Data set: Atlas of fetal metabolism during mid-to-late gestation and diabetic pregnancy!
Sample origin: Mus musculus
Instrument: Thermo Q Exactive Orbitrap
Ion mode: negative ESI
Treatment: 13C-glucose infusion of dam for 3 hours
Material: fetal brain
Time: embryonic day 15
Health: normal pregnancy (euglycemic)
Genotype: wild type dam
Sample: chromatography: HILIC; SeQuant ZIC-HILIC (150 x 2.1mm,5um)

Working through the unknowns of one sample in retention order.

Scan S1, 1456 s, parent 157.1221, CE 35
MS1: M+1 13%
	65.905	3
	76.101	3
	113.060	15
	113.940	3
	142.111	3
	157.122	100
Ion formula probably C9H17O2-. This scan alone may not settle the call.

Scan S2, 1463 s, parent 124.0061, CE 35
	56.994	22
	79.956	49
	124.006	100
Reads as inorganic or metal-containing ion. This scan alone may not settle the call.

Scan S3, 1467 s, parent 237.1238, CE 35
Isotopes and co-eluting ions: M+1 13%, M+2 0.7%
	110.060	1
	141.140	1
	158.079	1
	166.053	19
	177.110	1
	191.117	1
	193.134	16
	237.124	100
Ion formula probably C12H17N2O3-. This scan alone may not settle the call.

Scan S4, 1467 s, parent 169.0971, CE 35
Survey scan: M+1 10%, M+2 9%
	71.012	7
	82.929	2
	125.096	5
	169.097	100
Ion formula C8H13N2O2-; adduct and structure open. This scan alone may not settle the call.

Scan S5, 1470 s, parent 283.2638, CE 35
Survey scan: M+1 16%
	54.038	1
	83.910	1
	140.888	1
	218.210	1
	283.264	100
Ion formula C18H35O2-; adduct and structure open.

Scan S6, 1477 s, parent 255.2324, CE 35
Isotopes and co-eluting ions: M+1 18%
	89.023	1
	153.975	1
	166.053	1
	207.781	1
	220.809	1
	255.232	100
Ion formula probably C16H31O2-.

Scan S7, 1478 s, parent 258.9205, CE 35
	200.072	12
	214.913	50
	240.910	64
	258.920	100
Reads as inorganic or metal-containing ion.

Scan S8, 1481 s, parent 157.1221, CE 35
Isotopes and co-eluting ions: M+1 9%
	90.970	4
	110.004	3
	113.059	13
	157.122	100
Ion formula C9H17O2-; adduct and structure open. This scan alone may not settle the call.

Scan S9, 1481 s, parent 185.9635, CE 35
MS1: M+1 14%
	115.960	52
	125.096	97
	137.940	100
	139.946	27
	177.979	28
Reads as inorganic or metal-containing ion.

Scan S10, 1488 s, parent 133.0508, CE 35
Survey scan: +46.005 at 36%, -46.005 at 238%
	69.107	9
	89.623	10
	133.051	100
Ion formula probably C5H9O4-. This scan alone may not settle the call.

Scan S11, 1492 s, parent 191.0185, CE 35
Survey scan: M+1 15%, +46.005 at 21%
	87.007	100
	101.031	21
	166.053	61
Ion formula C6H7O7-; adduct and structure open. This scan alone may not settle the call.

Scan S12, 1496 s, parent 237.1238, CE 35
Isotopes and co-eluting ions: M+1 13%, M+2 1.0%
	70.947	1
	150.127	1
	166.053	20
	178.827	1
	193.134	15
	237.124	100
Ion formula probably C12H17N2O3-.

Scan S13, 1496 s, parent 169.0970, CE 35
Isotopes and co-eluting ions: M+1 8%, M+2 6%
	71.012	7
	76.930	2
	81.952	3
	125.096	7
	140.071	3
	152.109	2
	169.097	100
Ion formula probably C8H13N2O2-. The call may need more than this one scan.

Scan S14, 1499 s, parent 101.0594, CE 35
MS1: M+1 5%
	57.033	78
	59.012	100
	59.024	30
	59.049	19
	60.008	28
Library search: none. No formula scored well. Precursor loses C2H2O to 59.049, C3H6 to 59.012.

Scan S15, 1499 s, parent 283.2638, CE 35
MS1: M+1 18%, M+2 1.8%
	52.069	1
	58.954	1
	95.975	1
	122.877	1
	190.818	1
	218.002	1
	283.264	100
Ion formula probably C18H35O2-.

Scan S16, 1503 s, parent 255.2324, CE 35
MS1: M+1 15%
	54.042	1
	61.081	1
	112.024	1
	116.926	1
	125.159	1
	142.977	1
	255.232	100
Ion formula probably C16H31O2-.
